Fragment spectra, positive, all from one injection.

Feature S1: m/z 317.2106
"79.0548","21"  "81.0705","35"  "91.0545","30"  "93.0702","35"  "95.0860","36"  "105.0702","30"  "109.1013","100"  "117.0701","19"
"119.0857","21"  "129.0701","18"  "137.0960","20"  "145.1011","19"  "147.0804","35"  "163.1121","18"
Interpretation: Tentatively the lipid FA 20:6;O (C20H28O3, [M+H]+). RT = 6.3 min.
Fragment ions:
- 79.0548 = C6H7+
- 81.0705 = C6H9+
- 91.0545 = C7H7+
- 93.0702 = C7H9+
- 95.0860 = C7H11+
- 105.0702 = C8H9+
- 109.1013 = C8H13+
- 117.0701 = C9H9+
- 119.0857 = C9H11+
- 129.0701 = C10H9+
- 137.0960 = C9H13O+
- 145.1011 = C11H13+
- 147.0804 = C10H11O+
- 163.1121 = C11H15O+

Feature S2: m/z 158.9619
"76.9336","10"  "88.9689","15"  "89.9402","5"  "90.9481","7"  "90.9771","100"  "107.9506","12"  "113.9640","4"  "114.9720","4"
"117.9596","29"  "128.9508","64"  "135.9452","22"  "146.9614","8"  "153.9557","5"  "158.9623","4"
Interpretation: Reads as inorganic or metal-containing ion. RT = 6.3 min

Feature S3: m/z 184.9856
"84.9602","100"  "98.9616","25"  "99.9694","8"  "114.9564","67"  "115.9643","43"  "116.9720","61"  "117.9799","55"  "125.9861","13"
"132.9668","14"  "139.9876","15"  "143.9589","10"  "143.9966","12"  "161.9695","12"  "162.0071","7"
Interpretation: Reads as inorganic or metal-containing ion. RT = 5.9 min

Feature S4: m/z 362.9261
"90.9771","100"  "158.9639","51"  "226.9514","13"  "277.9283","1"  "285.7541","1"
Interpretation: Probably not a sample metabolite as such: salt cluster ion, C5H5O10Na6+. RT = 8.5 min

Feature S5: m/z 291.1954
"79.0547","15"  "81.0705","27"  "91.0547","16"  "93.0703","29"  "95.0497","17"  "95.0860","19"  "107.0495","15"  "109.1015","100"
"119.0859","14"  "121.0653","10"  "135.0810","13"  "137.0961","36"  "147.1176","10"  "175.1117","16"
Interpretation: Tentatively the lipid FA 18:5;O (C18H26O3, [M+H]+). RT = 5.8 min.
Fragment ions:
- 79.0547 = C6H7+
- 81.0705 = C6H9+
- 91.0547 = C7H7+
- 93.0703 = C7H9+
- 95.0497 = C6H7O+
- 95.0860 = C7H11+
- 107.0495 = C7H7O+
- 109.1015 = C8H13+
- 119.0859 = C9H11+
- 121.0653 = C8H9O+
- 135.0810 = C9H11O+
- 137.0961 = C9H13O+
- 147.1176 = C11H15+
- 175.1117 = C12H15O+

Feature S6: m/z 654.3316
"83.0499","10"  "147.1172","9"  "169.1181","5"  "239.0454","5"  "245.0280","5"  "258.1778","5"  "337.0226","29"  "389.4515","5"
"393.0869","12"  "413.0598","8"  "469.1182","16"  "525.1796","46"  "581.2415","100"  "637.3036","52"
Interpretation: [M+NH4]+ of C33H50O8P2; best candidate, uncertain: CC(C)(C)c1ccc(OP2(=O)OCC3(CO2)COP(=O)(Oc2ccc(C(C)(C)C)cc2C(C)(C)C)OC3)c(C(C)(C)C)c1. Likely class: Organic phosphoric acids and derivatives. RT = 8.8 min.
Fragment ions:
- 83.0499 = C5H7O+
- 147.1172 = C11H15+
- 239.0454 = C4H17O7P2+
- 393.0869 = C15H23O8P2+
- 469.1182 = C21H27O8P2+
- 525.1796 = C25H35O8P2+
- 581.2415 = C29H43O8P2+
Chance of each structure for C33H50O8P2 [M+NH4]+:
- CC(C)(C)c1ccc(OP2(=O)OCC3(CO2)COP(=O)(Oc2ccc(C(C)(C)C)cc2C(C)(C)C)OC3)c(C(C)(C)C)c1 (66%)
- not listed (34%)

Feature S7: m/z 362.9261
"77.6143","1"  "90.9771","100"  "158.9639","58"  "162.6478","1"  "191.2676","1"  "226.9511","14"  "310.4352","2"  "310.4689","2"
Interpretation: Probably not a sample metabolite as such: salt cluster ion, C5H5O10Na6+. RT = 8.3 min

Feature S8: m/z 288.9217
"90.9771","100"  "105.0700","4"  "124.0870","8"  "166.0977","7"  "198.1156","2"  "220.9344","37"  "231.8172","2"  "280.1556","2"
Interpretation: Reads as inorganic or metal-containing ion. RT = 8.1 min

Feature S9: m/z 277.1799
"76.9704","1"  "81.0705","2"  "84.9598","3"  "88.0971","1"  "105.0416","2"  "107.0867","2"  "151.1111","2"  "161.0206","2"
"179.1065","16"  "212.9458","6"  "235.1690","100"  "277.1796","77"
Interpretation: Ion C17H25O3+, likely [M+H]+ of C17H24O3; structure open. RT = 6.5 min.
Fragment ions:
- 179.1065 = C11H15O2+
- 235.1690 = C15H23O2+
- 277.1796 = precursor
Chance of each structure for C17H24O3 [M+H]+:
- (3,6-ditert-butyl-2-formylphenyl) acetate, CC(=O)Oc1c(C(C)(C)C)ccc(C(C)(C)C)c1C=O (9%)
- (2,6-ditert-butyl-4-formylphenyl) acetate, CC(=O)Oc1c(C(C)(C)C)cc(C=O)cc1C(C)(C)C (4%)
- CC(=O)OC=C1C=C(C(C)(C)C)C(=O)C(C(C)(C)C)=C1 (3%)
- not listed (84%)

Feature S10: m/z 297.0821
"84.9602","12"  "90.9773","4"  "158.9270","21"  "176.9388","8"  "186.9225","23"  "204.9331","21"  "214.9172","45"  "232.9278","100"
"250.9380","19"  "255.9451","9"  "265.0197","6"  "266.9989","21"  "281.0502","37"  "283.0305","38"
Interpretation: Probably not a sample metabolite as such: iron adduct ion, FeC10H25O4S+. RT = 6.7 min

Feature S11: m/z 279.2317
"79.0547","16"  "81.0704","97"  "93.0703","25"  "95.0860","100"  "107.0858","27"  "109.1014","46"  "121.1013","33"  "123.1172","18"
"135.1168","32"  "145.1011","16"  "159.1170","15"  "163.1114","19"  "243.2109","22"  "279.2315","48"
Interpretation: Probably FA 18:3, C18H30O2, as [M+H]+. RT = 8.0 min.
Fragment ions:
- 79.0547 = C6H7+
- 81.0704 = C6H9+
- 93.0703 = C7H9+
- 95.0860 = C7H11+
- 107.0858 = C8H11+
- 109.1014 = C8H13+
- 121.1013 = C9H13+
- 123.1172 = C9H15+
- 135.1168 = C10H15+
- 145.1011 = C11H13+
- 163.1114 = C11H15O+
- 243.2109 = C18H27+
- 279.2315 = precursor

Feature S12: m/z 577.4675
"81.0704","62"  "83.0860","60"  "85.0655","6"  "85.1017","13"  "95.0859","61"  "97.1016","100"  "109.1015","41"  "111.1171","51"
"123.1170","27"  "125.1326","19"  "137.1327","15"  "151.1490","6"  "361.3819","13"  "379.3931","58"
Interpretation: [M+H]+ of C32H64O8; probably CC(O)CCCCCCCCCCCCCCCCCCCCCC(O)CCOC1OC(CO)C(O)C(O)C1O or a near isomer. Likely class: Fatty Acyls. RT = 7.6 min.
Fragment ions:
- 81.0704 = C6H9+
- 83.0860 = C6H11+
- 85.0655 = C5H9O+
- 85.1017 = C6H13+
- 95.0859 = C7H11+
- 97.1016 = C7H13+
- 109.1015 = C8H13+
- 111.1171 = C8H15+
- 123.1170 = C9H15+
- 125.1326 = C9H17+
- 137.1327 = C10H17+
- 151.1490 = C11H19+
- 379.3931 = C26H51O+
Chance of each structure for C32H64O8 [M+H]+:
- CC(O)CCCCCCCCCCCCCCCCCCCCCC(O)CCOC1OC(CO)C(O)C(O)C1O (77%)
- not listed (23%)

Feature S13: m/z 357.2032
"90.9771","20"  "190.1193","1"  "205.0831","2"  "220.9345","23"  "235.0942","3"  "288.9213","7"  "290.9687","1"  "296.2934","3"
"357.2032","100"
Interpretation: Best ion formula, uncertain: C20H30NaO4+. RT = 5.4 min

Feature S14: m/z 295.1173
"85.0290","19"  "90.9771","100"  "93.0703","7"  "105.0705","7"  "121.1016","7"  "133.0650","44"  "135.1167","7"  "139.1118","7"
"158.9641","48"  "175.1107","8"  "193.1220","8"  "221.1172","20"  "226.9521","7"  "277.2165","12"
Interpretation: Composition C15H19O6+; not identified further. This scan alone may not settle the call. Much of the strong signal is not assigned to this ion. RT = 5.3 min

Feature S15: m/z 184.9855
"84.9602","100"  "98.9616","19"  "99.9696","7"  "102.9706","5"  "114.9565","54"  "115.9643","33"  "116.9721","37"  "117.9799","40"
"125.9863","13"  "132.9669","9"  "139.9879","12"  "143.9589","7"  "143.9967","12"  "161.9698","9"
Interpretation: Reads as inorganic or metal-containing ion. RT = 5.0 min

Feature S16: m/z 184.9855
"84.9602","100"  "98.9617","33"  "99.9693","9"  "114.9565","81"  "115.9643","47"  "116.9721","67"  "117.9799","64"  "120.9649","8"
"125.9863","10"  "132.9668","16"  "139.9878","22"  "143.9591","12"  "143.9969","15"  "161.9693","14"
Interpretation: Reads as inorganic or metal-containing ion. RT = 6.7 min

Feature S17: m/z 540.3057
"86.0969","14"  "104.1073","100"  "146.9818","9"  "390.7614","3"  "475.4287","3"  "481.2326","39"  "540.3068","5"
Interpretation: Ion C26H48NNaO7P+, likely [M+Na]+ of C26H48NO7P; structure open. Likely class: Glycerophospholipids. RT = 5.3 min.
Fragment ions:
- 86.0969 = C5H12N+
- 104.1073 = C5H14NO+
- 146.9818 = C2H5NaO4P+
- 481.2326 = C23H39NaO7P+
- 540.3068 = precursor

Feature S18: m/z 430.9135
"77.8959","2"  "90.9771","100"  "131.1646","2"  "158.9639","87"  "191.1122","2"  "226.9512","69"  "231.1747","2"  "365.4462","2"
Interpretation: Probably not a sample metabolite as such: salt cluster ion, C6H6O12Na7+. RT = 8.5 min

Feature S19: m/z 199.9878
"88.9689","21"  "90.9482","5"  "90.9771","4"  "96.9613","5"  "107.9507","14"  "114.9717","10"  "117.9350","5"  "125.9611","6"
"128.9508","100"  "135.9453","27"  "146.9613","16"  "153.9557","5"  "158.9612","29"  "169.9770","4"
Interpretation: Reads as inorganic or metal-containing ion. RT = 5.1 min

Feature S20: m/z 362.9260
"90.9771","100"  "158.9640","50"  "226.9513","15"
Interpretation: Probably not a sample metabolite as such: salt cluster ion, C5H5O10Na6+. RT = 8.9 min

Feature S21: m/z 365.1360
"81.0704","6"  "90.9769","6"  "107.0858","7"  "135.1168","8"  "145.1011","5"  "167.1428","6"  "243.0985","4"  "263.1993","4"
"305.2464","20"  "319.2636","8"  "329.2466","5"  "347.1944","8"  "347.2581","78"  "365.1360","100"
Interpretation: Composition C20H22NaO5+; not identified further. This ion alone may not settle the call. RT = 6.5 min

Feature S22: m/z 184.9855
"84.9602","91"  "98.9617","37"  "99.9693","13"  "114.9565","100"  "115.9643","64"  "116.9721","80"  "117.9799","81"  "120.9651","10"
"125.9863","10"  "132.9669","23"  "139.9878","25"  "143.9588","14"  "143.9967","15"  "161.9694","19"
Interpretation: Reads as inorganic or metal-containing ion. RT = 7.2 min

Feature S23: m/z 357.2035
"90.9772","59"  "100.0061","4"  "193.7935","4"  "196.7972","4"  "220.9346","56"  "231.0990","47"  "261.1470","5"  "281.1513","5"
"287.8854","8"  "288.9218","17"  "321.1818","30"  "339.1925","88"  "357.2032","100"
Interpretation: Best ion formula, uncertain: C20H30NaO4+. RT = 4.8 min.
Fragment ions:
- 231.0990 = C12H16NaO3+
- 261.1470 = C14H22NaO3+
- 281.1513 = C17H22NaO2+
- 339.1925 = C20H28NaO3+
- 357.2032 = precursor

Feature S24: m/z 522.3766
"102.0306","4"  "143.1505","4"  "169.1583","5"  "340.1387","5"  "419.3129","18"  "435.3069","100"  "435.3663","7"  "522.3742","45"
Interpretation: Best ion formula, uncertain: C28H53NNaO6+. This scan alone may not settle the call. RT = 6.4 min

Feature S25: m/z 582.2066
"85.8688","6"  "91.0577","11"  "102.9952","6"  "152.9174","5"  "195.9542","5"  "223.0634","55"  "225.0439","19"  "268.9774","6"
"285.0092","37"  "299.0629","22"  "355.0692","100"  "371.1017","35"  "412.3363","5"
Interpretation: Reads as siloxane background ion. RT = 9.1 min

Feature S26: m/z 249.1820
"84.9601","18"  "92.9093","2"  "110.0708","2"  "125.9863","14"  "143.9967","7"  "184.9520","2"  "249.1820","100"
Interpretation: Composition C14H26NaO2+; not identified further. This ion alone may not settle the call. RT = 5.5 min

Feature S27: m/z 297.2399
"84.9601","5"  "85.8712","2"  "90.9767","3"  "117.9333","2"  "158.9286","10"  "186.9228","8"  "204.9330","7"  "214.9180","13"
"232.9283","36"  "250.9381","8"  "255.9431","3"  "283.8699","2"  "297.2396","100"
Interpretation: Reads as inorganic or metal-containing ion. RT = 7.4 min

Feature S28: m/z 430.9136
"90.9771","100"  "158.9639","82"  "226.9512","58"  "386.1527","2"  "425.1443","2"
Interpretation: Probably not a sample metabolite as such: salt cluster ion, C6H6O12Na7+. RT = 7.9 min

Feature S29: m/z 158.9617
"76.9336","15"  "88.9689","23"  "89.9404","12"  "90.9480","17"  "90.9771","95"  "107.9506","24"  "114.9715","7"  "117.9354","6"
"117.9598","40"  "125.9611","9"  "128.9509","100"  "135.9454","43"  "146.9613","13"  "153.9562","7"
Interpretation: Reads as inorganic or metal-containing ion. RT = 5.5 min

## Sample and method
Organism: Stachytarpheta cayennensis
Instrument: Q Exactive
Method: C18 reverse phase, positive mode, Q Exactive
Latitude and longitude as deposited: 21.65 N, 158.07 W
Extract: methanol-water (4:1)
Material: plant
Data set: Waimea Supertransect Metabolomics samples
